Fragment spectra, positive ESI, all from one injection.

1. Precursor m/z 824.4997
482.384/100.0(C28H52NO5+)  170.117/62.5(C9H16NO2+)  313.273/46.0(C19H37O3+)  244.154/15.8(C12H22NO4+)  215.798/13.0  135.081/6.7(C9H11O+)  125.096/6.0(C8H13O+)  153.091/5.4(C9H13O2+)  107.086/4.7(C8H11+)  97.102/4.6(C7H13+)
Annotation: C40H74NO16+; most likely C40H73NO16 as [M+H]+. No structure assigned. Estimated probability 0.84. Eluted at 10.1 min.

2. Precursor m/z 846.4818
846.481/100.0(C40H73NNaO16+ (precursor))  659.361/42.6(C31H56NaO13+ loss of C9H17NO3)  220.901/15.1  590.242/13.5(C24H41NNaO14+)  497.309/13.5(C25H46NaO8+)  684.428/11.6  220.931/10.9  220.942/8.8(CHO13+)  210.110/8.3(C9H17NNaO3+)  220.918/7.1
Annotation: C40H73NNaO16+; most likely C40H73NO16 as [M+Na]+. No structure assigned. Another ion of the same compound would help confirm this. Estimated probability 0.79. Eluted at 10.1 min.

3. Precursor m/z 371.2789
353.268/100.0(C21H37O4+ loss of H2O)  279.232/60.2(C18H31O2+ loss of C3H8O3)  153.127/44.8(C10H17O+)  95.086/27.1(C7H11+)  81.070/22.4(C6H9+)  69.071/21.6(C5H9+)  109.101/21.6(C8H13+)  135.117/20.1(C10H15+)  67.055/18.8(C5H7+)  107.086/14.8(C8H11+)
Annotation: A weak lead: MG 18:2;O, C21H38O5, [M+H]+. Estimated probability 0.63. Eluted at 10.1 min.

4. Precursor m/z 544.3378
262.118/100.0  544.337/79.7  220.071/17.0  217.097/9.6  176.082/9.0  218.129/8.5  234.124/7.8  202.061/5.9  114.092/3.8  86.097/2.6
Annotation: Formula candidates: C30H46N3O6+ 0.40; C26H52NNaO7P+ 0.28. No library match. Eluted at 10.1 min.

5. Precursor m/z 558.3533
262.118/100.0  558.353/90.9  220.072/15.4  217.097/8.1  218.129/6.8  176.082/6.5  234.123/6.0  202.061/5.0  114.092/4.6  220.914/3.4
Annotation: Formula candidates: C31H48N3O6+ 0.68. Top candidate: [M+H]+ of C31H47N3O6. If C31H48N3O6+: fragment formulas: 262.118 C13H16N3O3+, 234.123 C12H16N3O2+, 220.072 C10H10N3O3+, 218.129 C12H16N3O+, 217.097 C12H13N2O2+, 202.061 C10H8N3O2+, 176.082 C9H10N3O+, 114.092 C6H12NO+. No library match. Eluted at 10.1 min.

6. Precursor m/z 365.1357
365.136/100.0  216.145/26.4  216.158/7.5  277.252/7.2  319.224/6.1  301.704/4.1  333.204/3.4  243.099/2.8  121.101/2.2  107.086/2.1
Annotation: Ion formula C20H22NaO5+; adduct and structure open. Another ion of the same compound would help confirm this. Eluted at 10.2 min.

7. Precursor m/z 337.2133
139.015/100.0(C3H8O4P+ loss of C13H26O)  197.057/54.7(C6H14O5P+ loss of C10H20)  305.194/31.0  337.217/29.9(C16H34O5P+ (precursor))  215.915/20.8  81.070/15.4(C6H9+)  98.985/14.7(H4O4P+)  95.086/12.6(C7H11+)  109.102/8.8(C8H13+)  69.071/7.9(C5H9+)
Annotation: Ion formula probably C16H34O5P+. Another ion of the same compound would help confirm this. Estimated probability 0.60. Eluted at 10.2 min.

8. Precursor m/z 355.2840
263.237/100.0(C18H31O+ loss of C3H8O3)  245.226/77.8(C18H29+ loss of C3H10O4)  81.070/57.5(C6H9+)  95.086/54.6(C7H11+)  337.274/50.6(C21H37O3+ loss of H2O)  109.101/49.7(C8H13+)  123.117/33.0(C9H15+)  121.101/29.3(C9H13+)  83.086/24.5(C6H11+)  67.055/23.9(C5H7+)
Annotation: C21H39O4+; most likely C21H38O4 as [M+H]+. No structure assigned. Estimated probability 0.97. Eluted at 10.2 min.

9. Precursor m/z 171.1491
171.149/100.0(C9H19N2O+ (precursor))  89.071/45.5(C3H9N2O+ loss of C6H10)  72.045/22.1(C3H6NO+ loss of C6H13N)  83.086/5.3(C6H11+ loss of C3H8N2O)  55.055/1.5  97.065/1.1
Annotation: C9H19N2O+; most likely C9H18N2O as [M+H]+. No structure assigned. Estimated probability 0.89. Eluted at 10.2 min.
Candidates for C9H18N2O [M+H]+, with the chance of each: 3-Cyclohexyl-1,1-dimethylurea, CN(C)C(=O)NC1CCCCC1 28% | something else 72%

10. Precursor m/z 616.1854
251.047/100.0(C12H12O4P+)  291.078/88.6(C15H16O4P+)  349.120/21.4(C18H22O5P+)  263.047/8.5(C13H12O4P+)  99.081/6.1(C6H11O+)  57.034/3.9  117.055/3.1  292.074/3.0  117.070/2.4
Annotation: Tentatively CC(COP(=O)(Oc1ccccc1)Oc1ccccc1)OC(C)COP(=O)(Oc1ccccc1)Oc1ccccc1 or a related isomer (C30H32O9P2, [M+NH4]+). Class: Organic phosphoric acids and derivatives. Estimated probability 0.51. Eluted at 10.2 min.
Candidates for C30H32O9P2 [M+NH4]+, with the chance of each: CC(COP(=O)(Oc1ccccc1)Oc1ccccc1)OC(C)COP(=O)(Oc1ccccc1)Oc1ccccc1 11% | O=P(OCCCOCCCOP(=O)(Oc1ccccc1)Oc1ccccc1)(Oc1ccccc1)Oc1ccccc1 (in silico) 8% | CC(COCC(C)OP(=O)(Oc1ccccc1)Oc1ccccc1)OP(=O)(Oc1ccccc1)Oc1ccccc1 (in silico) 7% | something else 74%

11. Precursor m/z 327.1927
327.193/100.0(C19H28NaO3+ (precursor))  277.216/71.1  309.242/34.4  153.127/31.2(C10H17O+ loss of C9H11NaO2)  81.070/20.9(C6H9+)  69.071/20.6(C5H9+)  83.086/19.8(C6H11+)  151.075/19.4(C9H11O2+ loss of C10H17NaO)  133.101/16.5(C10H13+ loss of C9H15NaO3)  107.086/15.6(C8H11+)
Annotation: Ion formula C19H28NaO3+; adduct and structure open. Another ion of the same compound would help confirm this. Estimated probability 0.97. Eluted at 10.3 min.

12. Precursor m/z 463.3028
463.303/100.0(C25H44NaO6+ (precursor))  291.193/33.8(C16H28NaO3+ loss of C9H16O3)  195.099/11.5(C9H16NaO3+)  124.032/1.4  375.881/1.3  195.006/1.3  214.124/1.3  125.096/1.2  117.084/1.2  396.948/1.2
Annotation: Ion formula probably C25H44NaO6+. Another ion of the same compound would help confirm this. Estimated probability 0.68. Eluted at 10.3 min.

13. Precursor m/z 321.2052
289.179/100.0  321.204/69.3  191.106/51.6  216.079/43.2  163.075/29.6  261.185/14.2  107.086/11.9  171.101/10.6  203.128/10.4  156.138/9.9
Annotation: Losses from the precursor: CH4O to 289.179, C2H4O2 to 261.185. Formula candidates: C19H29O4+ 0.84. Top candidate: [M+H]+ of C19H28O4. If C19H29O4+: assigned ions: 289.179 C18H25O3+, 261.185 C17H25O2+, 203.128 C10H19O4+, 191.106 C12H15O2+, 171.101 C9H15O3+, 163.075 C10H11O2+, 107.086 C8H11+. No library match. Eluted at 10.3 min.

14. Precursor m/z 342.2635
211.133/100.0(C12H19O3+ loss of C7H17NO)  179.107/91.2(C11H15O2+ loss of C8H21NO2)  215.750/56.8  81.034/56.6(C5H5O+)  193.122/31.7  225.148/28.7(C13H21O3+ loss of C6H15NO)  278.183/12.5  310.210/9.0  133.101/7.6(C10H13+)  97.065/7.1(C6H9O+)
Annotation: A weak lead: FA 18:3;O2 methyl ester, C19H32O4, [M+NH4]+. Estimated probability 0.67. Eluted at 10.3 min.

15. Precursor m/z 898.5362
313.273/100.0(C19H37O3+)  539.394/72.9(C31H55O7+)  301.164/40.8(C15H25O6+)  245.138/26.0(C12H21O5+)  121.101/7.9(C9H13+)  227.128/7.6(C12H19O4+)  139.112/6.5(C9H15O+)  163.112/6.4(C11H15O+)  95.086/4.1(C7H11+)  71.086/3.4
Annotation: C43H80NO18+; most likely C43H76O18 as [M+NH4]+. No structure assigned. Estimated probability 0.79. Eluted at 10.3 min.

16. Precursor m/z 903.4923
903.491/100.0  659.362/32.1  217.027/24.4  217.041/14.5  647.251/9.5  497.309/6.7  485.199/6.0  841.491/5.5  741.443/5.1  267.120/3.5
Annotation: Ion formula probably C43H76NaO18+. Another ion of the same compound would help confirm this. Eluted at 10.4 min.

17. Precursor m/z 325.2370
247.206/100.0(C17H27O+ loss of C2H6O3)  293.211/76.3(C18H29O3+ loss of CH4O)  275.200/56.1(C18H27O2+ loss of CH6O2)  111.044/54.9(C6H7O2+)  229.195/38.8(C17H25+ loss of C2H8O4)  209.154/31.4(C13H21O2+ loss of C6H12O2)  153.127/31.2(C10H17O+ loss of C9H16O3)  79.055/27.4(C6H7+)  125.096/23.2(C8H13O+)  307.227/22.0(C19H31O3+ loss of H2O)
Annotation: A weak lead: FA 18:3;O2 methyl ester, C19H32O4, [M+H]+. Estimated probability 0.56. Eluted at 10.4 min.

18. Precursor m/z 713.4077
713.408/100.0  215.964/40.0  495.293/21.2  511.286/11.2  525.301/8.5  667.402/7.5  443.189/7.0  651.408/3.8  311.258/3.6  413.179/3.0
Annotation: Ion formula probably C35H62NaO13+. This scan alone may not settle the call. Eluted at 10.4 min.

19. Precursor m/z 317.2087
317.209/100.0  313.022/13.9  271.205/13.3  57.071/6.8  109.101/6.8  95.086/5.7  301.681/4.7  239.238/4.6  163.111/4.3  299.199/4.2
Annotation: Ion formula C18H30NaO3+; adduct and structure open. Another ion of the same compound would help confirm this. Eluted at 10.4 min.

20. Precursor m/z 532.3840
497.347/100.0(C28H49O7+ loss of H2O + NH3)  227.128/91.7(C12H19O4+)  245.139/44.1(C12H21O5+)  189.112/34.2(C9H17O4+)  125.096/30.9(C8H13O+)  327.252/26.1  271.227/25.8(C16H31O3+)  97.102/25.5(C7H13+)  95.086/21.6(C7H11+)  105.001/18.6
Annotation: Ion formula probably C28H54NO8+. Eluted at 10.4 min.

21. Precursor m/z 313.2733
313.273/100.0(C19H37O3+ (precursor))  57.071/21.8(C4H9+)  71.086/19.8(C5H11+)  85.102/14.4(C6H13+)  95.086/14.0(C7H11+)  109.102/9.5(C8H13+)  83.086/8.3(C6H11+)  81.070/8.2(C6H9+)  69.071/6.1(C5H9+)  97.102/6.0(C7H13+)
Annotation: Likely the lipid MG 16:0 (C19H38O4, [M+H-H2O]+). Estimated probability 0.83. Eluted at 10.4 min.

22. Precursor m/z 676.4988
284.295/100.0(C18H38NO+)  460.327/79.1(C24H46NO7+)  60.045/37.1(C2H6NO+)  676.500/24.7(C36H70NO10+ (precursor))  266.284/19.2(C18H36N+)  479.336/16.2  95.086/13.3(C7H11+)  81.070/10.8(C6H9+)  326.305/9.4(C20H40NO2+)  311.258/8.9(C19H35O3+)
Annotation: C36H70NO10+; most likely C36H69NO10 as [M+H]+. No structure assigned. Estimated probability 0.74. Eluted at 10.4 min.

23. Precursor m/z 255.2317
158.027/100.0  219.211/97.2(C16H27+ loss of 2 H2O)  141.000/76.6  57.071/75.9(C4H9+ loss of C12H22O2)  83.086/70.3(C6H11+ loss of C10H20O2)  216.123/68.3  69.071/61.8(C5H9+ loss of C11H22O2)  214.089/61.1  71.086/59.4(C5H11+ loss of C11H20O2)  237.221/58.4(C16H29O+ loss of H2O)
Annotation: Ion formula C16H31O2+; adduct and structure open. Estimated probability 1.00. Eluted at 10.5 min.

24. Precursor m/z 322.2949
304.190/100.0  89.060/56.9  151.096/47.5(C6H15O4+ loss of C11H25N)  305.268/29.0(C17H37O4+ loss of NH3)  286.180/18.6  85.102/14.6(C6H13+)  71.086/14.4(C5H11+)  57.071/14.2(C4H9+)  133.086/14.0  276.232/11.9
Annotation: C17H40NO4+; most likely C17H36O4 as [M+NH4]+. No structure assigned. Estimated probability 0.95. Eluted at 10.5 min.
Candidates for C17H36O4 [M+NH4]+, with the chance of each: 2-[2-(2-undecoxyethoxy)ethoxy]ethanol, CCCCCCCCCCCOCCOCCOCCO 52% | 2-[2-[2-(8-methyldecoxy)ethoxy]ethoxy]ethanol, CCC(C)CCCCCCCOCCOCCOCCO 4% | 2-[2-[2-(9-methyldecoxy)ethoxy]ethoxy]ethanol, CC(C)CCCCCCCCOCCOCCOCCO 4% | something else 40%

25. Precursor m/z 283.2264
251.200/100.0(C16H27O2+ loss of CH4O)  141.091/89.7(C8H13O2+ loss of C9H18O)  95.086/54.4(C7H11+ loss of C10H20O3)  99.081/40.6(C6H11O+ loss of C11H20O2)  81.070/39.4(C6H9+)  155.107/38.5(C9H15O2+ loss of C8H16O)  71.086/33.6(C5H11+)  113.096/31.6(C7H13O+ loss of C10H18O2)  109.102/26.7(C8H13+ loss of C9H18O3)  85.102/19.8(C6H13+ loss of C11H18O3)
Annotation: A weak lead: FA 16:2;O methyl ester, C17H30O3, [M+H]+. Estimated probability 0.52. Eluted at 10.6 min.

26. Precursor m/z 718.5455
510.488/100.0(C32H64NO3+)  528.498/39.2(C32H66NO4+ loss of C7H10O6)  284.295/23.2(C18H38NO+)  266.284/19.5(C18H36N+)  244.227/9.3(C14H30NO2+)  492.477/7.4(C32H62NO2+)  60.045/7.2(C2H6NO+)  95.086/4.1(C7H11+)  81.070/4.0(C6H9+)  67.055/3.2
Annotation: C39H76NO10+; most likely C39H75NO10 as [M+H]+. No structure assigned. Class: Sphingolipids. Estimated probability 0.93. Eluted at 10.6 min.
Candidates for C39H75NO10 [M+H]+, with the chance of each: CCCCCCCCCCCCCCCC(O)C(COC1OC(C(=O)OC)C(O)C(O)C1O)NC(=O)C(O)CCCCCCCCCCCC 16% | something else 84%

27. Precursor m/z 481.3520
481.352/100.0(C28H49O6+ (precursor))  125.096/42.6(C8H13O+)  97.102/36.8(C7H13+)  189.112/36.2(C9H17O4+)  83.086/23.5(C6H11+)  218.263/20.1  227.127/15.9(C12H19O4+)  81.070/15.3(C6H9+)  69.071/13.8(C5H9+)  95.086/13.4(C7H11+)
Annotation: Ion formula probably C28H49O6+. Estimated probability 0.81. Eluted at 10.6 min.

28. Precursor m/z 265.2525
265.252/100.0(C18H33O+ (precursor))  216.126/58.9  95.086/37.3(C7H11+ loss of C11H22O)  247.242/29.4(C18H31+ loss of H2O)  81.070/27.1(C6H9+ loss of C12H24O)  121.101/26.8(C9H13+ loss of C9H20O)  109.102/26.3(C8H13+ loss of C10H20O)  83.086/25.2(C6H11+ loss of C12H22O)  135.117/23.1(C10H15+ loss of C8H18O)  97.102/18.2(C7H13+ loss of C11H20O)
Annotation: Ion formula C18H33O+; adduct and structure open. Class: Fatty Acyls. Estimated probability 1.00. Eluted at 10.7 min.

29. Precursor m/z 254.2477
254.248/100.0(C16H32NO+ (precursor))  219.211/28.6(C16H27+ loss of H2O + NH3)  83.086/27.8(C6H11+ loss of C10H21NO)  237.221/25.4(C16H29O+ loss of NH3)  97.102/23.5(C7H13+ loss of C9H19NO)  69.071/15.8(C5H9+ loss of C11H23NO)  135.117/12.5(C10H15+ loss of C6H17NO)  95.086/11.9(C7H11+ loss of C9H21NO)  81.070/11.6(C6H9+ loss of C10H23NO)  57.071/10.4(C4H9+ loss of C12H23NO)
Annotation: C16H32NO+; most likely C16H31NO as [M+H]+. No structure assigned. Estimated probability 0.75. Eluted at 10.7 min.

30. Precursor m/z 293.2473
81.070/100.0(C6H9+)  293.246/96.3(C19H33O2+ (precursor))  95.086/81.6(C7H11+ loss of C12H22O2)  109.102/49.1(C8H13+ loss of C11H20O2)  67.055/38.7(C5H7+)  137.133/30.8(C10H17+ loss of C9H16O2)  123.117/29.2(C9H15+ loss of C10H18O2)  121.101/20.6(C9H13+ loss of C10H20O2)  261.221/19.7(C18H29O+ loss of CH4O)  243.210/18.4(C18H27+ loss of CH6O2)
Annotation: A weak lead: FA 18:3 methyl ester, C19H32O2, [M+H]+. Estimated probability 0.57. Eluted at 10.8 min.

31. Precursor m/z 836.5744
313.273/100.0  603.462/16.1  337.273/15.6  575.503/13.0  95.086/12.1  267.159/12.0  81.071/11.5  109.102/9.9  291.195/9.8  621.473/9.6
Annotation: Low-mass fragments fit 109.102 C8H13+, 95.086 C7H11+. Formula: undetermined. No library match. Eluted at 10.8 min.

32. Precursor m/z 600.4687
89.060/100.0(C4H9O2+)  133.086/80.3(C6H13O3+)  71.086/23.2(C5H11+)  177.112/23.1(C8H17O4+)  415.253/21.3  57.071/20.9(C4H9+)  220.922/19.8  85.102/15.0(C6H13+)  220.950/12.3  583.442/11.7(C30H63O10+ loss of NH3)
Annotation: Likely Polidocanol, CCCCCCCCCCCCOCCOCCOCCOCCOCCOCCOCCOCCOCCO or a close isomer (C30H62O10, [M+NH4]+). Estimated probability 0.78. Eluted at 10.8 min.
Candidates for C30H62O10 [M+NH4]+, with the chance of each: Polidocanol, CCCCCCCCCCCCOCCOCCOCCOCCOCCOCCOCCOCCOCCO 78% | something else 22%

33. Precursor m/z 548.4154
214.869/100.0  214.883/53.9  495.368/41.4(C29H51O6+ loss of 2 H2O + NH3)  311.258/37.0(C19H35O3+)  259.154/29.1(C13H23O5+)  125.096/26.1(C8H13O+)  97.101/14.7(C7H13+)  301.704/12.6  121.101/12.4(C9H13+)  203.128/11.9(C10H19O4+)
Annotation: C29H58NO8+; most likely C29H54O8 as [M+NH4]+. No structure assigned. This scan alone may not settle the call. Estimated probability 0.93. Eluted at 10.8 min.

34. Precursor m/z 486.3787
279.232/100.0(C18H31O2+)  109.101/51.4(C8H13+)  214.839/44.0  183.138/39.7(C11H19O2+)  297.242/33.0(C18H33O3+ loss of C9H19NO3)  214.852/23.7  127.112/19.9(C8H15O+)  183.102/13.6(C10H15O3+)  153.127/12.5(C10H17O+)  173.117/9.9(C9H17O3+)
Annotation: C27H52NO6+; most likely C27H48O6 as [M+NH4]+. No structure assigned. Estimated probability 0.79. Eluted at 10.8 min.

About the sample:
Source given for the study: environmental samples
Sample metadata: extract: PPL solid-phase extraction; material: algae extract; method: laboratory 8
Dataset: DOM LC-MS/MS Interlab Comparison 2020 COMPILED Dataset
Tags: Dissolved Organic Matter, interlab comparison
